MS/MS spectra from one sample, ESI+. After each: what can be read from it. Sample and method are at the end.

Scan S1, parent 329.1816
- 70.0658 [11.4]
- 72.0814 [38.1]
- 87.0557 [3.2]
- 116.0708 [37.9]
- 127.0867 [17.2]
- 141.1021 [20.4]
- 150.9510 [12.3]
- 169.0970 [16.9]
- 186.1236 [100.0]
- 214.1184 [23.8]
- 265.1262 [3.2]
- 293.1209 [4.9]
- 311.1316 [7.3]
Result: Tentatively Asn-Val-Pro, CC(C)C(NC(=O)C(N)CC(N)=O)C(=O)N1CCCC1C(=O)O or a related isomer (C14H24N4O5, [M+H]+). Likely class: Carboxylic acids and derivatives. Retention time: 0.9 min.
Peaks: m/z 70.0658 C4H8N+; m/z 72.0814 C4H10N+; m/z 116.0708 C5H10NO2+; m/z 127.0867 C6H11N2O+; m/z 141.1021 C7H13N2O+; m/z 169.0970 C8H13N2O2+; m/z 186.1236 C8H16N3O2+; m/z 214.1184 C9H16N3O3+
Ranked candidates for C14H24N4O5 [M+H]+: Asn-Val-Pro, CC(C)C(NC(=O)C(N)CC(N)=O)C(=O)N1CCCC1C(=O)O: 0.61; other: 0.39

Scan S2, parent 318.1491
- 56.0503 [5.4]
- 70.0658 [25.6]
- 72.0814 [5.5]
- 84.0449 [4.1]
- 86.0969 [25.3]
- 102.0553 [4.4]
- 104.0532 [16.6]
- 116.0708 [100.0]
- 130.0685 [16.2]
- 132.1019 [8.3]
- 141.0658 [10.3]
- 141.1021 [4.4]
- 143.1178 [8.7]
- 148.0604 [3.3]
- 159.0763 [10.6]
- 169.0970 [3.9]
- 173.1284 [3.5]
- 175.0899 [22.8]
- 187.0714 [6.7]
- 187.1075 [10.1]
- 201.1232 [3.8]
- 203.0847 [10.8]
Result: Tentatively Met-Ala-Pro, CSCCC(N)C(=O)NC(C)C(=O)N1CCCC1C(=O)O or a related isomer (C13H23N3O4S, [M+H]+). Retention time: 0.9 min.
Peaks: m/z 56.0503 C3H6N+; m/z 70.0658 C4H8N+; m/z 72.0814 C4H10N+; m/z 84.0449 C4H6NO+; m/z 86.0969 C5H12N+; m/z 102.0553 C4H8NO2+; m/z 104.0532 C4H10NS+; m/z 116.0708 C5H10NO2+; m/z 130.0685 C6H12NS+; m/z 132.1019 C6H14NO2+; m/z 141.0658 C6H9N2O2+; m/z 141.1021 C7H13N2O+; m/z 143.1178 C7H15N2O+; m/z 159.0763 C6H11N2O3+; m/z 175.0899 C7H15N2OS+; m/z 187.0714 C7H11N2O4+; m/z 187.1075 C8H15N2O3+; m/z 203.0847 C8H15N2O2S+
Ranked candidates for C13H23N3O4S [M+H]+: Met-Ala-Pro, CSCCC(N)C(=O)NC(C)C(=O)N1CCCC1C(=O)O: 0.61; other: 0.39

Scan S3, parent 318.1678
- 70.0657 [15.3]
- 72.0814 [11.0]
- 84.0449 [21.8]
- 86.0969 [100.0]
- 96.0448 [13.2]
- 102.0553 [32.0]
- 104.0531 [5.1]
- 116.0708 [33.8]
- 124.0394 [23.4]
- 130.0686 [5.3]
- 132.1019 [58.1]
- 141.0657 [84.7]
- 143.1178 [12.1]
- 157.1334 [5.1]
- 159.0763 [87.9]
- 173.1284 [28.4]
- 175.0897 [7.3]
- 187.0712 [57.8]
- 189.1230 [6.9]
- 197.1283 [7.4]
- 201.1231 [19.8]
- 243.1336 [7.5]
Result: By mass alone: 157.1334 C8H17N2O+, 143.1178 C7H15N2O+, 141.0657 C6H9N2O2+, 132.1019 C6H14NO2+, 124.0394 C6H6NO2+, 116.0708 C5H10NO2+, 102.0553 C4H8NO2+, 96.0448 C5H6NO+, 86.0969 C5H12N+, 84.0449 C4H6NO+, 72.0814 C4H10N+, 70.0657 C4H8N+. Retention time: 1.0 min.

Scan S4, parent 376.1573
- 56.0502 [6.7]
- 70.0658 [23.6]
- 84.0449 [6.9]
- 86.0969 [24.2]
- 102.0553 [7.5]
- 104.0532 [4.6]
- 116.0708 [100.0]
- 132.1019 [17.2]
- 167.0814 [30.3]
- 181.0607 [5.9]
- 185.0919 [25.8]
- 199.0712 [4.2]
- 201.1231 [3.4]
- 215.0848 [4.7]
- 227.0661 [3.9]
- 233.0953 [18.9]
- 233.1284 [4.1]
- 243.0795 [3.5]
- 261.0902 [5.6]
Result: By mass alone: 132.1019 C6H14NO2+, 116.0708 C5H10NO2+, 102.0553 C4H8NO2+, 86.0969 C5H12N+, 84.0449 C4H6NO+, 70.0658 C4H8N+. Retention time: 1.2 min.

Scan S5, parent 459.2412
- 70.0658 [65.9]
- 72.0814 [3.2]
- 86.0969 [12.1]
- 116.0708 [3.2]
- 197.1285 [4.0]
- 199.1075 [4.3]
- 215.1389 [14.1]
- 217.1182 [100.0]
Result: By mass alone: 86.0969 C5H12N+, 70.0658 C4H8N+. Retention time: 1.5 min.

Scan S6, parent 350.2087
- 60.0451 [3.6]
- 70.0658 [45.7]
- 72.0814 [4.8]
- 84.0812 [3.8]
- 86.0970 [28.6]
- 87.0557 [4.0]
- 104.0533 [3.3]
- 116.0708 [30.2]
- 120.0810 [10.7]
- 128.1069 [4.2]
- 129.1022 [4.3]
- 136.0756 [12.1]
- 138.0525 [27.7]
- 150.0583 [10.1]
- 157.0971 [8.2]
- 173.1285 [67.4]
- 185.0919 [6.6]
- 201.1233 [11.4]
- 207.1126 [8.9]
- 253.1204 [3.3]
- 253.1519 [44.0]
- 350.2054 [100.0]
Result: By mass alone: 173.1285 C8H17N2O2+, 157.0971 C7H13N2O2+, 136.0756 C8H10NO+, 129.1022 C6H13N2O+, 128.1069 C7H14NO+, 120.0810 C8H10N+, 116.0708 C5H10NO2+, 87.0557 C3H7N2O+, 86.0970 C5H12N+, 84.0812 C5H10N+, 72.0814 C4H10N+, 70.0658 C4H8N+. Retention time: 1.8 min.

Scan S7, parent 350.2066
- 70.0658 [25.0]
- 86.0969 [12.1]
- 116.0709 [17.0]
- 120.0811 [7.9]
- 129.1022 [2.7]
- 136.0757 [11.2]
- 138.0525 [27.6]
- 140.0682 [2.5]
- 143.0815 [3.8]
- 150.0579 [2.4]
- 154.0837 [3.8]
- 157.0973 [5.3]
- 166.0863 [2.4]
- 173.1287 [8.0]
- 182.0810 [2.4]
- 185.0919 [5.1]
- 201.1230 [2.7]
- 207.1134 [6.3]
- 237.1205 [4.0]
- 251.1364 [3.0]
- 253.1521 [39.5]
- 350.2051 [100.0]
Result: Likely formula C16H29N3O4 ([M+Na]+, ion C16H29N3NaO4+). Another ion of the same compound would help confirm this. Retention time: 2.2 min.
Peaks: m/z 70.0658 C4H8N+; m/z 86.0969 C5H12N+; m/z 116.0709 C5H10NO2+; m/z 120.0811 C8H10N+; m/z 129.1022 C6H13N2O+; m/z 136.0757 C8H10NO+; m/z 138.0525 C5H9NNaO2+; m/z 140.0682 C5H11NNaO2+; m/z 143.0815 C6H11N2O2+; m/z 154.0837 C6H13NNaO2+; m/z 157.0973 C7H13N2O2+; m/z 166.0863 C9H12NO2+; m/z 173.1287 C8H17N2O2+; m/z 182.0810 C9H12NO3+; m/z 185.0919 C8H13N2O3+; m/z 201.1230 C9H17N2O3+; m/z 207.1134 C11H15N2O2+; m/z 237.1205 C10H18N2NaO3+; m/z 251.1364 C11H20N2NaO3+ loss of C5H9NO; m/z 253.1521 C11H22N2NaO3+ loss of C5H7NO; m/z 350.2051 C16H29N3NaO4+ precursor

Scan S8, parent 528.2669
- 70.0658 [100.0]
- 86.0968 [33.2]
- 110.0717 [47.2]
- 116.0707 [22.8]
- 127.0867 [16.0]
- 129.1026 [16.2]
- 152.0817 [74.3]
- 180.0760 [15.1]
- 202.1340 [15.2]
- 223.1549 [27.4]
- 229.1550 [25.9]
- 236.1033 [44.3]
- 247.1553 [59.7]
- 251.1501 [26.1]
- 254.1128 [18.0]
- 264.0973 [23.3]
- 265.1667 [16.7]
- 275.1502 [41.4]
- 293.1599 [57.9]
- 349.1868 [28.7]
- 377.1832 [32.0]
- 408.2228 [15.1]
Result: By mass alone: 152.0817 C7H10N3O+, 129.1026 C6H13N2O+, 127.0867 C6H11N2O+, 116.0707 C5H10NO2+, 86.0968 C5H12N+, 70.0658 C4H8N+. Retention time: 2.3 min.

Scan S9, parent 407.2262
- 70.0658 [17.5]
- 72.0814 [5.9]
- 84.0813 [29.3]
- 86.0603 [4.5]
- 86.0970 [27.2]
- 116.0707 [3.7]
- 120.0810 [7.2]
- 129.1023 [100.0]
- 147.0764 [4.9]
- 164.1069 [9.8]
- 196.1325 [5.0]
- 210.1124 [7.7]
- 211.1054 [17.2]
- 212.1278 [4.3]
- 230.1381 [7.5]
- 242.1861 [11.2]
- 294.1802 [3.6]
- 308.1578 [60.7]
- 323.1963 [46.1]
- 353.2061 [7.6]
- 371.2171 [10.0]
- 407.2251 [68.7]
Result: Likely formula C18H32N4O5 ([M+Na]+, ion C18H32N4NaO5+). Likely class: Polypeptides. Another ion of the same compound would help confirm this. Retention time: 2.7 min.
Peaks: m/z 70.0658 C4H8N+; m/z 72.0814 C4H10N+; m/z 84.0813 C5H10N+; m/z 86.0603 C4H8NO+; m/z 86.0970 C5H12N+; m/z 120.0810 C8H10N+; m/z 129.1023 C6H13N2O+; m/z 147.0764 C5H11N2O3+; m/z 164.1069 C10H14NO+; m/z 196.1325 C11H18NO2+; m/z 210.1124 C11H16NO3+; m/z 211.1054 C8H16N2NaO3+; m/z 212.1278 C11H18NO3+; m/z 230.1381 C11H20NO4+; m/z 242.1861 C12H24N3O2+; m/z 308.1578 C13H23N3NaO4+ loss of C5H9NO; m/z 323.1963 C17H27N2O4+ loss of CH5N2NaO; m/z 407.2251 C18H32N4NaO5+ precursor

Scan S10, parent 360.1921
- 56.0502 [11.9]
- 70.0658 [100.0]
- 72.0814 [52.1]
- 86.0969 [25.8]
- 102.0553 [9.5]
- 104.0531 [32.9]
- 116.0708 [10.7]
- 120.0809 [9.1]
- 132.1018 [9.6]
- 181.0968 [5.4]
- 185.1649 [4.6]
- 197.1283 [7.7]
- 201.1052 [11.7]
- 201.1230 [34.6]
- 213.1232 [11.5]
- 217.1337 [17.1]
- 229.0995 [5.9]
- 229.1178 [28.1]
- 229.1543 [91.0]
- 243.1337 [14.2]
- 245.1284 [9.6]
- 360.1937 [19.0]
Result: Tentatively Pro-Phe-Pro, O=C(NC(Cc1ccccc1)C(=O)N1CCCC1C(=O)O)C1CCCN1 or a related isomer (C19H25N3O4, [M+H]+). A better scan would help confirm this. Retention time: 3.0 min.
Peaks: m/z 56.0502 C3H6N+; m/z 70.0658 C4H8N+; m/z 72.0814 C4H10N+; m/z 86.0969 C5H12N+; m/z 102.0553 C4H8NO2+; m/z 116.0708 C5H10NO2+; m/z 120.0809 C8H10N+; m/z 132.1018 C6H14NO2+; m/z 181.0968 C9H13N2O2+; m/z 185.1649 C10H21N2O+; m/z 197.1283 C10H17N2O2+; m/z 201.1230 C9H17N2O3+; m/z 213.1232 C10H17N2O3+; m/z 217.1337 C13H17N2O+; m/z 229.1178 C10H17N2O4+; m/z 229.1543 C11H21N2O3+; m/z 243.1337 C11H19N2O4+; m/z 245.1284 C14H17N2O2+; m/z 360.1937 C19H26N3O4+ precursor
Ranked candidates for C19H25N3O4 [M+H]+: Pro-Phe-Pro, O=C(NC(Cc1ccccc1)C(=O)N1CCCC1C(=O)O)C1CCCN1: 0.60; Phe-Pro-Pro, NC(Cc1ccccc1)C(=O)N1CCCC1C(=O)N1CCCC1C(=O)O: 0.04; other: 0.36

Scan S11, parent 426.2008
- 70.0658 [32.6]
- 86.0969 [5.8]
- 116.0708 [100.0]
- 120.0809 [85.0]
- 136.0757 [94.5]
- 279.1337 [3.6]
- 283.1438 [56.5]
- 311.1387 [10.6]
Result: [M+H]+ of C23H27N3O5; probably Phe-Tyr-Pro, NC(Cc1ccccc1)C(=O)NC(Cc1ccc(O)cc1)C(=O)N1CCCC1C(=O)O or a near isomer. Likely class: Carboxylic acids and derivatives. Retention time: 3.7 min.
Peaks: m/z 70.0658 C4H8N+; m/z 86.0969 C5H12N+; m/z 116.0708 C5H10NO2+; m/z 120.0809 C8H10N+; m/z 136.0757 C8H10NO+; m/z 283.1438 C17H19N2O2+; m/z 311.1387 C18H19N2O3+
Ranked candidates for C23H27N3O5 [M+H]+: Phe-Tyr-Pro, NC(Cc1ccccc1)C(=O)NC(Cc1ccc(O)cc1)C(=O)N1CCCC1C(=O)O: 0.76; other: 0.24

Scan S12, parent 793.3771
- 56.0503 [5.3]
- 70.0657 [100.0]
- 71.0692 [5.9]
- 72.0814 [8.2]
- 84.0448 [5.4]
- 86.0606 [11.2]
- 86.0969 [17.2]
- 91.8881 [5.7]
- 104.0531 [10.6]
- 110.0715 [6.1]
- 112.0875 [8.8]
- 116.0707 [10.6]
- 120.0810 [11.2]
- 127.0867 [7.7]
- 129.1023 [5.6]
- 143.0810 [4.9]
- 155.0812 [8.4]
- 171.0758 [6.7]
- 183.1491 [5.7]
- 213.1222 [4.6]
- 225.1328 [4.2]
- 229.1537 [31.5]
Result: Best ion formula, uncertain: C32H57N8O13S+. A better scan would help confirm this. Retention time: 4.2 min.
Peaks: m/z 56.0503 C3H6N+; m/z 70.0657 C4H8N+; m/z 72.0814 C4H10N+; m/z 84.0448 C4H6NO+; m/z 86.0606 C4H8NO+; m/z 86.0969 C5H12N+; m/z 104.0531 C4H10NS+; m/z 110.0715 C5H8N3+; m/z 112.0875 C5H10N3+; m/z 116.0707 C5H10NO2+; m/z 120.0810 C8H10N+; m/z 127.0867 C6H11N2O+; m/z 129.1023 C6H13N2O+; m/z 143.0810 C6H11N2O2+; m/z 155.0812 C7H11N2O2+; m/z 171.0758 C7H11N2O3+; m/z 183.1491 C10H19N2O+; m/z 225.1328 C9H21O6+

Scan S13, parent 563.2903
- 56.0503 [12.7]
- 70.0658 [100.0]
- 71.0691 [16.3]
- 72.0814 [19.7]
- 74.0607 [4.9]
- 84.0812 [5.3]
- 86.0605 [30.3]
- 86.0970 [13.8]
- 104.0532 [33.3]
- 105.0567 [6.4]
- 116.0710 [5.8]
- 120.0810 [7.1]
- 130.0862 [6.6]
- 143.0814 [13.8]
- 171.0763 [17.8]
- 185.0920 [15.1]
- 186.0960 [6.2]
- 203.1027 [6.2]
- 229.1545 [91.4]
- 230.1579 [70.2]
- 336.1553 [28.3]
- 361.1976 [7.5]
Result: By mass alone: 171.0763 C7H11N2O3+, 143.0814 C6H11N2O2+, 130.0862 C6H12NO2+, 120.0810 C8H10N+, 116.0710 C5H10NO2+, 86.0970 C5H12N+, 86.0605 C4H8NO+, 84.0812 C5H10N+, 72.0814 C4H10N+, 70.0658 C4H8N+. Retention time: 4.4 min.

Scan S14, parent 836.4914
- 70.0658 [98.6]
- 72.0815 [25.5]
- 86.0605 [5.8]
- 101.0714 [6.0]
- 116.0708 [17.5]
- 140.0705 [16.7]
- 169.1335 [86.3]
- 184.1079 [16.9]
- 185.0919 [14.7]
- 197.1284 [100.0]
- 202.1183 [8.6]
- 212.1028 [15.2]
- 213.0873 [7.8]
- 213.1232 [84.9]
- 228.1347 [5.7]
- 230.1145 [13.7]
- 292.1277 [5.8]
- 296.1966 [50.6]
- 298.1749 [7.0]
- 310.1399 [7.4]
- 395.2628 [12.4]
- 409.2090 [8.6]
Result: By mass alone: 169.1335 C9H17N2O+, 140.0705 C7H10NO2+, 116.0708 C5H10NO2+, 101.0714 C4H9N2O+, 86.0605 C4H8NO+, 72.0815 C4H10N+, 70.0658 C4H8N+. Retention time: 4.5 min.

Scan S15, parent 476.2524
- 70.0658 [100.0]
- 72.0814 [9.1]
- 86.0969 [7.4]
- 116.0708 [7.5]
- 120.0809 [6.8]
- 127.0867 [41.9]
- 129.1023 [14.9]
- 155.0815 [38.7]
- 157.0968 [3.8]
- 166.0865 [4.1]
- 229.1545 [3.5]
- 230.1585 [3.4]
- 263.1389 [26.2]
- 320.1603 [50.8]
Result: Likely formula C23H33N5O6 ([M+H]+, ion C23H34N5O6+). A better scan would help confirm this. Retention time: 4.6 min.
Peaks: m/z 70.0658 C4H8N+; m/z 72.0814 C4H10N+; m/z 86.0969 C5H12N+; m/z 116.0708 C5H10NO2+; m/z 120.0809 C8H10N+; m/z 127.0867 C6H11N2O+; m/z 129.1023 C6H13N2O+; m/z 155.0815 C7H11N2O2+; m/z 166.0865 C9H12NO2+; m/z 263.1389 C14H19N2O3+; m/z 320.1603 C16H22N3O4+

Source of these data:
Listed for the study as a whole: Bacteroides thetaiotaomicron VPI-5482, Bacteroides vulgatus ATCC 8482, Akkermansia muciniphila ATCC BAA-835
Mass spectrometer: Q Exactive
Method: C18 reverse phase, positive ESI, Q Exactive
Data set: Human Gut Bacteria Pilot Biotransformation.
Keywords: biotransformation, hamburger
